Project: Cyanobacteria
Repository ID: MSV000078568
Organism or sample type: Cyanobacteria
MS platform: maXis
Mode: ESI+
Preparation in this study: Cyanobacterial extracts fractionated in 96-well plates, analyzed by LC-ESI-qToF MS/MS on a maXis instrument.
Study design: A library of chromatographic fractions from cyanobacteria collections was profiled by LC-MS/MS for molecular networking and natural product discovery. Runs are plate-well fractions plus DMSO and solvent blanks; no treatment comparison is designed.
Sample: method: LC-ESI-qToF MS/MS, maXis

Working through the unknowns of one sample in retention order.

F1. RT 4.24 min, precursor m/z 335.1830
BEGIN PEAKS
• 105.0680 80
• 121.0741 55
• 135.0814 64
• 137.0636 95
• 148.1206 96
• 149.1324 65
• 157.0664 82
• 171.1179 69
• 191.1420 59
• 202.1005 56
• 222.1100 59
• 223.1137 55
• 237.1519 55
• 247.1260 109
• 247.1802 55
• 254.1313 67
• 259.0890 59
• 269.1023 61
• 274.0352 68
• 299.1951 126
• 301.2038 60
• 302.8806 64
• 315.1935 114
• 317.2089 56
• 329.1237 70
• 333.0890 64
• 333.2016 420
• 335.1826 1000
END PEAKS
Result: Ion formula probably C17H28NaO5+. This spectrum alone may not be enough to confirm it.

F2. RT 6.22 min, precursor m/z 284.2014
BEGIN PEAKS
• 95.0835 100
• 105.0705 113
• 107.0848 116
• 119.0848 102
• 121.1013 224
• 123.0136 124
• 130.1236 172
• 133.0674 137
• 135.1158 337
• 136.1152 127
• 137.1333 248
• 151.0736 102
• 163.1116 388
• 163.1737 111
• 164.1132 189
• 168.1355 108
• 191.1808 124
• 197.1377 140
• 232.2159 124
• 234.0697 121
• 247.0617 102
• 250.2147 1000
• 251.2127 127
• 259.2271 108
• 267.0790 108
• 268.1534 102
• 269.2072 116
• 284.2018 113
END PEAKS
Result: Ion formula probably C19H26NO+. Some main peaks are unassigned, so the spectrum may be mixed.

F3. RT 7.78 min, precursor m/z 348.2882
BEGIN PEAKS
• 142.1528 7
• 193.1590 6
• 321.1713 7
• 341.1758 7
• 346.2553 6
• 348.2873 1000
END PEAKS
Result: Ion formula probably C22H38NO2+. This ion alone may not settle the call.

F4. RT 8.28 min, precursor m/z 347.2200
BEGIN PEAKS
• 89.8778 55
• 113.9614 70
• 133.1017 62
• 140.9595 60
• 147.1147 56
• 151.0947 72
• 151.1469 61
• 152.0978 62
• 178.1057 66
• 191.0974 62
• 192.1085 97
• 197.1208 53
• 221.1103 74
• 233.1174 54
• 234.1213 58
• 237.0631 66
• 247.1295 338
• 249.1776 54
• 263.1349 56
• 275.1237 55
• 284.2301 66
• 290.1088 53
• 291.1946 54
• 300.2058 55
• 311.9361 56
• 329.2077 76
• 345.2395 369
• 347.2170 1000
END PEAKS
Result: Ion formula probably C19H32NaO4+. This ion alone may not settle the call.

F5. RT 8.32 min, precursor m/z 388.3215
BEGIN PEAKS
• 97.9657 86
• 103.0595 144
• 105.0697 159 <C8H9+>
• 119.0830 103
• 122.0936 84
• 132.1482 84
• 137.0898 80
• 137.1364 103
• 148.0742 86 <C9H10NO+>
• 160.0640 86
• 193.1009 106 <C15H13+>
• 217.1901 205
• 218.1562 125 <C14H20NO+>
• 225.0505 84
• 247.0208 95
• 276.9325 86
• 287.1941 88
• 318.2424 88 <C20H32NO2+ (C5H10 lost)>
• 331.1491 97
• 341.1951 86
• 343.1957 218
• 350.9026 80
• 356.2955 1000 <C24H38NO+ (CH4O lost)>
• 357.2997 175
• 358.3050 80
• 361.2040 188
• 367.1823 80
• 388.3227 233 <precursor>
END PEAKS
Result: Ion formula probably C25H42NO2+.
